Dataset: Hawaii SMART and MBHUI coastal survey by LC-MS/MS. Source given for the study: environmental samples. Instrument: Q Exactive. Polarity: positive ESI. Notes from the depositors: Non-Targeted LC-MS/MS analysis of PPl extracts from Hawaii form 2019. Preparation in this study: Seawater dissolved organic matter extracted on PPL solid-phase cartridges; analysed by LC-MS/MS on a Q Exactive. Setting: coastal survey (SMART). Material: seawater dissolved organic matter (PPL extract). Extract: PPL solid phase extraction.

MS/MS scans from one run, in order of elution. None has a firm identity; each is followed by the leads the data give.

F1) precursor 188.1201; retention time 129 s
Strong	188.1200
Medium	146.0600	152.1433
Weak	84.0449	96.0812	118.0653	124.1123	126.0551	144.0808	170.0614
[M+H]+ of C10H18ClN; best candidate, uncertain: 1-(chloromethyl)-2,3,4,6,7,8,9,9a-octahydro-1H-quinolizine, ClCC1CCCN2CCCCC12.

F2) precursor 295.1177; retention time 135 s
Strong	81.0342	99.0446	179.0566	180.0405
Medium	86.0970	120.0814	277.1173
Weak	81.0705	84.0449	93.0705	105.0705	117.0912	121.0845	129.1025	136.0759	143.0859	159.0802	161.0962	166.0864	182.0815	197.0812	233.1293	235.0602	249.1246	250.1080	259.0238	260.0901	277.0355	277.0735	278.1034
By mass alone: 136.0759 C8H10NO+, 120.0814 C8H10N+, 117.0912 C6H13O2+, 99.0446 C5H7O2+, 86.0970 C5H12N+, 84.0449 C4H6NO+, 81.0342 C5H5O+.

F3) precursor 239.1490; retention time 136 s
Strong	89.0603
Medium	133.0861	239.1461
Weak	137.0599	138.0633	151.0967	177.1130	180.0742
[M+H]+ of C10H22O6, probably pentaethylene glycol, OCCOCCOCCOCCOCCO. Class: Organooxygen compounds. Confidence 0.83.
Peaks: 137.0599 C8H9O2+ (C2H14O4 lost); 133.0861 C6H13O3+ (C4H10O3 lost); 89.0603 C4H9O2+ (C6H14O4 lost)
Possible structures for C10H22O6 [M+H]+ (probability): pentaethylene glycol, OCCOCCOCCOCCOCCO: 0.83; other: 0.17

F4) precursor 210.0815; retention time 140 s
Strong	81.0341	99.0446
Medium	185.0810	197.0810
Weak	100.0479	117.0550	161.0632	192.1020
By mass alone: 117.0550 C5H9O3+.

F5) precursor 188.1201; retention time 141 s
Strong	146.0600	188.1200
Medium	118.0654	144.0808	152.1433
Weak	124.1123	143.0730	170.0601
Best ion formula, uncertain: C10H19ClN+.

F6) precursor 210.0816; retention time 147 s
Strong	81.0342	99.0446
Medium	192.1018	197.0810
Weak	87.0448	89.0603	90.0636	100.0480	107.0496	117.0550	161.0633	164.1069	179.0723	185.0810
By mass alone: 117.0550 C5H9O3+, 89.0603 C4H9O2+.

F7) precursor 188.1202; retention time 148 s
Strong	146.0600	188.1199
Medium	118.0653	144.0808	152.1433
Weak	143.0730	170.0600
Best ion formula, uncertain: C10H19ClN+. Some main peaks are unassigned, so the spectrum may be mixed.

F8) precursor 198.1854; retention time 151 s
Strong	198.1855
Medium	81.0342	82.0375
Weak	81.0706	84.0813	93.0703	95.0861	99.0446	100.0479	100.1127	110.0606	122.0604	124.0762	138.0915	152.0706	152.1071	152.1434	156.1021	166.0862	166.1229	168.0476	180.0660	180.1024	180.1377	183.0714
Best ion formula, uncertain: C12H24NO+. This spectrum alone may not be enough to confirm it.

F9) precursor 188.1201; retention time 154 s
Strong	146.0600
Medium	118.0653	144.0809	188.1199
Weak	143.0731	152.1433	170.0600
Best ion formula, uncertain: C10H19ClN+. This scan alone may not settle the call. Some main peaks are unassigned, so the spectrum may be mixed.

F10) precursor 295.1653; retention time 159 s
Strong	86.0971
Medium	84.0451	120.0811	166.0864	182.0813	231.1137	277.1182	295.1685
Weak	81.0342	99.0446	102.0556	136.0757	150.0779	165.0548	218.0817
Tentatively H-Leu-Tyr-OH, CC(C)CC(N)C(=O)NC(Cc1ccc(O)cc1)C(=O)O or a related isomer (C15H22N2O4, [M+H]+). Class: Carboxylic acids and derivatives. Confidence 0.54.
Peaks: 295.1685 C15H23N2O4+ precursor; 231.1137 C13H15N2O2+ (C2H8O2 lost); 182.0813 C9H12NO3+ (C6H11NO lost); 166.0864 C9H12NO2+ (C6H11NO2 lost); 165.0548 C9H9O3+ (C6H14N2O lost); 136.0757 C8H10NO+ (C7H13NO3 lost); 120.0811 C8H10N+ (C7H13NO4 lost); 99.0446 C5H7O2+ (C10H16N2O2 lost); 86.0971 C5H12N+; 84.0451 C4H6NO+; 81.0342 C5H5O+
Possible structures for C15H22N2O4 [M+H]+ (probability): H-Leu-Tyr-OH, CC(C)CC(N)C(=O)NC(Cc1ccc(O)cc1)C(=O)O: 0.54; Ile-Tyr, CCC(C)C(N)C(=O)NC(Cc1ccc(O)cc1)C(=O)O: 0.11; other: 0.35

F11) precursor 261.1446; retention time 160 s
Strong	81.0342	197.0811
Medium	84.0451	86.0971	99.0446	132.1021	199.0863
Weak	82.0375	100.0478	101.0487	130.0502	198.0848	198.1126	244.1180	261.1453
[M+H]+ of C11H20N2O5; probably gamma-Glutamylleucine, CC(C)CC(NC(=O)CCC(N)C(=O)O)C(=O)O or a near isomer. Confidence 0.77.
Peaks: 261.1453 C11H21N2O5+ precursor; 244.1180 C11H18NO5+ (NH3 lost); 198.1126 C10H16NO3+ (CH5NO2 lost); 197.0811 C10H13O4+ (CH8N2O lost); 132.1021 C6H14NO2+ (C5H7NO3 lost); 130.0502 C5H8NO3+ (C6H13NO2 lost); 99.0446 C5H7O2+ (C6H14N2O3 lost); 86.0971 C5H12N+ (C6H9NO5 lost); 84.0451 C4H6NO+ (C7H15NO4 lost); 81.0342 C5H5O+ (C6H16N2O4 lost)
Possible structures for C11H20N2O5 [M+H]+ (probability): gamma-Glutamylleucine, CC(C)CC(NC(=O)CCC(N)C(=O)O)C(=O)O: 0.29; CC(C)CC(NC(CCC(N)=O)C(=O)O)C(=O)O: 0.06; gamma-Glu-Ile, CCC(C)C(NC(=O)CCC(N)C(=O)O)C(=O)O: 0.05; other: 0.60

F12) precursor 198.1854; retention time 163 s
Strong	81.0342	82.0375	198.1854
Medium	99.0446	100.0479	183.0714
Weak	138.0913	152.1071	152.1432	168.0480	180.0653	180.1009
Best ion formula, uncertain: C12H24NO+. This spectrum alone may not be enough to confirm it.

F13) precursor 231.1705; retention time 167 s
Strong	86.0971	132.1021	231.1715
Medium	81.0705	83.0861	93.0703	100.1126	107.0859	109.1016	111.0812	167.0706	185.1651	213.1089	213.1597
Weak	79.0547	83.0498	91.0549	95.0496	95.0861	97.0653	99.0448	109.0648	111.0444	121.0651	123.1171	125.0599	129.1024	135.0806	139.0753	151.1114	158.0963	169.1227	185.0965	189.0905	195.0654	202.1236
Ion C11H23N2O3+, likely [M+H]+ of C11H22N2O3; structure open. This scan alone may not settle the call. Confidence 0.86.
Peaks: 231.1715 C11H23N2O3+ precursor; 213.1597 C11H21N2O2+ (H2O lost); 185.1651 C10H21N2O+ (CH2O2 lost); 169.1227 C10H17O2+ (CH6N2O lost); 151.1114 C10H15O+ (CH8N2O2 lost); 139.0753 C8H11O2+ (C3H12N2O lost); 135.0806 C9H11O+ (C2H12N2O2 lost); 132.1021 C6H14NO2+ (C5H9NO lost); 129.1024 C6H13N2O+ (C5H10O2 lost); 125.0599 C7H9O2+ (C4H14N2O lost); 123.1171 C9H15+ (C2H8N2O3 lost); 121.0651 C8H9O+ (C3H14N2O2 lost); 111.0812 C7H11O+ (C4H12N2O2 lost); 111.0444 C6H7O2+ (C5H16N2O lost); 109.1016 C8H13+ (C3H10N2O3 lost); 109.0648 C7H9O+ (C4H14N2O2 lost); 107.0859 C8H11+ (C3H12N2O3 lost); 100.1126 C6H14N+ (C5H9NO3 lost); 99.0448 C5H7O2+ (C6H16N2O lost); 97.0653 C6H9O+ (C5H14N2O2 lost); 95.0861 C7H11+ (C4H12N2O3 lost); 95.0496 C6H7O+ (C5H16N2O2 lost); 93.0703 C7H9+ (C4H14N2O3 lost); 91.0549 C7H7+ (C4H16N2O3 lost); 86.0971 C5H12N+ (C6H11NO3 lost); 83.0861 C6H11+ (C5H12N2O3 lost); 83.0498 C5H7O+ (C6H16N2O2 lost); 81.0705 C6H9+ (C5H14N2O3 lost); 79.0547 C6H7+ (C5H16N2O3 lost)

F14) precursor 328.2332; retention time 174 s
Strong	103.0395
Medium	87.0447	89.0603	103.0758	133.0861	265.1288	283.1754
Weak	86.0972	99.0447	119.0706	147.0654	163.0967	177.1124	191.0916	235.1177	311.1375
Ion C14H34NO7+, likely [M+NH4]+ of C14H30O7; structure open. Confidence 0.89.
Peaks: 283.1754 C12H27O7+ (C2H7N lost); 177.1124 C8H17O4+ (C6H17NO3 lost); 163.0967 C7H15O4+ (C7H19NO3 lost); 147.0654 C6H11O4+ (C8H23NO3 lost); 133.0861 C6H13O3+ (C8H21NO4 lost); 103.0758 C5H11O2+; 103.0395 C4H7O3+; 89.0603 C4H9O2+; 87.0447 C4H7O2+

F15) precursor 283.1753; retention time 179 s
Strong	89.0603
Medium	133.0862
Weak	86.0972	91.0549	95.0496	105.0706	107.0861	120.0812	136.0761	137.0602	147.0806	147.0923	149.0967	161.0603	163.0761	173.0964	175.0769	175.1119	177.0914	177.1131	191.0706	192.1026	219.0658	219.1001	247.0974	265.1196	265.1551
[M+H]+ of C12H26O7, probably Hexaethylene glycol, OCCOCCOCCOCCOCCOCCO. Class: Organooxygen compounds. Confidence 0.79.
Peaks: 177.1131 C8H17O4+ (C4H10O3 lost); 133.0862 C6H13O3+ (C6H14O4 lost); 89.0603 C4H9O2+ (C8H18O5 lost)
Possible structures for C12H26O7 [M+H]+ (probability): Hexaethylene glycol, OCCOCCOCCOCCOCCOCCO: 0.79; other: 0.21
